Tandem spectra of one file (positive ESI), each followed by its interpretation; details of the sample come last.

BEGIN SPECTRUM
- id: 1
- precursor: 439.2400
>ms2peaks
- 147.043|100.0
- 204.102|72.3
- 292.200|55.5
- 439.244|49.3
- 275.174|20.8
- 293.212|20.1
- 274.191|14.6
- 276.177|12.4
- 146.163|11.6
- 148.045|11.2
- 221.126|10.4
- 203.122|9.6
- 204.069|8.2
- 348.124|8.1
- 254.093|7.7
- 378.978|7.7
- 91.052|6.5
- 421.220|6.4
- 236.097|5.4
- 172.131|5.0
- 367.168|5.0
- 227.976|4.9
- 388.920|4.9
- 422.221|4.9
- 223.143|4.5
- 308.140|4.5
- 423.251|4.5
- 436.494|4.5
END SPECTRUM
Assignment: [M+H]+ of C25H31N3O4; a weak lead is Dicoumaroyl Spermidine, O=C(C=Cc1ccc(O)cc1)NCCCCNCCCNC(=O)C=Cc1ccc(O)cc1 or something close to it. The selected precursor is its M+1 isotope peak. Elutes at 2.8 min.

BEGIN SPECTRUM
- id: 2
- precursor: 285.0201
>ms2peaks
- 156.011|100.0 "C6H6NO2S+"
- 285.021|19.2 "precursor"
- 108.040|15.8
- 92.045|14.3
- 157.011|9.6
- 234.046|8.1
- 130.017|7.4 "C4H5ClN3+"
- 111.060|6.2
- 280.048|6.2
- 155.953|6.0
- 264.803|5.9
- 135.120|5.1
- 111.117|5.0
- 280.953|5.0
- 95.058|4.7
- 156.992|4.7 "C4H2ClN4O+"
- 222.111|4.5
- 189.054|4.3
- 83.047|4.2
- 109.103|4.2
- 112.118|4.2
- 283.154|4.2
- 121.107|4.0
- 237.966|4.0
- 155.845|3.9
- 268.137|3.9
- 241.896|3.7
- 232.035|3.4
END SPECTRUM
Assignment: Tentatively Sulfachloropyridazine, Nc1ccc(S(=O)(=O)Nc2ccc(Cl)nn2)cc1 (C10H9ClN4O2S, [M+H]+). Elutes at 2.5 min.
Structure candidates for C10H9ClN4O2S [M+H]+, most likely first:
Sulfachloropyridazine, Nc1ccc(S(=O)(=O)Nc2ccc(Cl)nn2)cc1, p=60%
none of these, p=40%

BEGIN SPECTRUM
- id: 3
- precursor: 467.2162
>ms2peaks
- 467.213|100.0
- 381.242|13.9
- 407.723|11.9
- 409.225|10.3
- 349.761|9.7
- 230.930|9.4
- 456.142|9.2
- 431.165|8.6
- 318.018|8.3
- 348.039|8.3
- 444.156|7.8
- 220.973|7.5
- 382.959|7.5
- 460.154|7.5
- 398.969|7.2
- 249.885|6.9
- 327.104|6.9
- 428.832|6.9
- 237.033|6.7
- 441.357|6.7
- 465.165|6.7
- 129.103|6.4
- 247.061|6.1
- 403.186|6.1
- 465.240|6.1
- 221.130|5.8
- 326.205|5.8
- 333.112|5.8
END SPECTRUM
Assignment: Tentative composition C24H32N2NaO6+. This ion alone may not settle the call. Elutes at 3.1 min.

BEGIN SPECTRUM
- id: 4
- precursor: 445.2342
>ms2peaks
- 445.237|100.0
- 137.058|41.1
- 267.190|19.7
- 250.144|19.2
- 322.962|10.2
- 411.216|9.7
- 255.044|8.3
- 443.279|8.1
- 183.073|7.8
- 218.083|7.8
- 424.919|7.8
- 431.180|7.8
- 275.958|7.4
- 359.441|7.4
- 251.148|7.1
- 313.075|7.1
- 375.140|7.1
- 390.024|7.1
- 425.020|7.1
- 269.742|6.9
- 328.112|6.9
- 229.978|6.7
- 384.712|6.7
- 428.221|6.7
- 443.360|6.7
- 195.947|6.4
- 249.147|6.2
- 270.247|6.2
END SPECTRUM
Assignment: Tentative composition C24H33N2O6+. Elutes at 3.1 min.

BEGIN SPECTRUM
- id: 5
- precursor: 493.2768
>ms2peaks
- 493.280|100.0 "precursor"
- 251.071|18.7 "C16H11O3+"
- 266.091|17.1 "C15H12N3O2+"
- 229.205|14.8
- 155.119|12.8 "C8H15N2O+"
- 204.076|12.5 "C10H10N3O2+"
- 198.160|12.1 "C10H20N3O+"
- 287.848|11.8
- 293.079|11.1
- 129.132|10.5
- 361.211|10.5 "C20H29N2O4+"
- 449.077|10.5
- 491.324|9.8
- 119.047|9.5
- 352.190|9.5 "C22H26NO3+"
- 370.331|9.5
- 393.714|9.5
- 413.067|9.5
- 408.060|9.2
- 124.991|8.9
- 334.002|8.9
- 491.152|8.9
- 124.043|8.5
- 217.065|8.5 "C16H9O+"
- 219.072|8.5
- 138.047|8.2
- 476.207|8.2
- 180.114|7.9 "C9H14N3O+"
END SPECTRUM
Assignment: Tentative composition C28H37N4O4+. This scan alone may not settle the call. Elutes at 2.4 min.
Structure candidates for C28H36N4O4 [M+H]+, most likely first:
O=C1C2c3cc(ccc3OC2c2ccc(O)cc2)C2CC(O)=NCCCN1CCCCNCCCN2, p=19%
O=C1CC2NCCCNCCCCN(CCCN1)C(=O)C1c3c(cccc32)OC1c1ccc(O)cc1, p=6%
O=C1CC2NCCCNCCCCN(CCCN1)C(=O)C=Cc1ccc(O)c(c1)Oc1ccc2cc1, p=3%
none of these, p=72%

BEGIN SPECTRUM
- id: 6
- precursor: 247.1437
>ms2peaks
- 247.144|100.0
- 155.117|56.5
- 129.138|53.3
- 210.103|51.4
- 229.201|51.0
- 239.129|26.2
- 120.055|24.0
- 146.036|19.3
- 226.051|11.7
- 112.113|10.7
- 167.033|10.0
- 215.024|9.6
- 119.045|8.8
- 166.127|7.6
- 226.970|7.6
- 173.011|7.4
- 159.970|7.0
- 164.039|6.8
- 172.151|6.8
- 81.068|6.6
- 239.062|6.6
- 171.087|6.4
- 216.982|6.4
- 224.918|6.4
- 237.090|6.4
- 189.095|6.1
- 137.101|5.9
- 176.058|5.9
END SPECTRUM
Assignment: Tentative composition C14H19N2O2+. This scan alone may not settle the call. Elutes at 2.5 min.

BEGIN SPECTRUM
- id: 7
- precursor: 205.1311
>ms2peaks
- 205.131|100.0 "precursor"
- 178.119|20.7 "C9H17NNaO+ loss of HCN"
- 196.130|5.9
- 179.124|4.3
- 165.112|2.3
- 193.082|1.9
- 183.949|1.3
- 166.097|1.3
- 180.981|1.3
- 181.946|1.1
- 77.035|1.0
- 89.061|1.0
- 179.005|0.9
- 163.001|0.8
- 176.935|0.8
- 194.945|0.7
END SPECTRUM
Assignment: The ion is C10H18N2NaO+. This scan alone may not settle the call. Elutes at 3.0 min.

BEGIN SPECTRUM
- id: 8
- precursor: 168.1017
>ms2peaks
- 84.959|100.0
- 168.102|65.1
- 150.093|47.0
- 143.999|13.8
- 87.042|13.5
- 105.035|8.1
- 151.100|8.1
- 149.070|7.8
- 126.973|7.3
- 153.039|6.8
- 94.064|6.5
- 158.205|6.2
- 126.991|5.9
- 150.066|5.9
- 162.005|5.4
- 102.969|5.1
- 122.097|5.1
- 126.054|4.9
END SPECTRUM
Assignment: The ion is C9H14NO2+. Much of the strong signal is not assigned to this ion. Elutes at 3.1 min.

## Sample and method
Sample origin: Homo sapiens
Instrument: impact
Material: feces
Extract: ethanol-water (9:1)
Time: day 0
Clinical group: healthy
Method: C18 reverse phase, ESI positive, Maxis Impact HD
Dataset: Malawi Legume Study
Keywords: Stool, metabolomics
Accession: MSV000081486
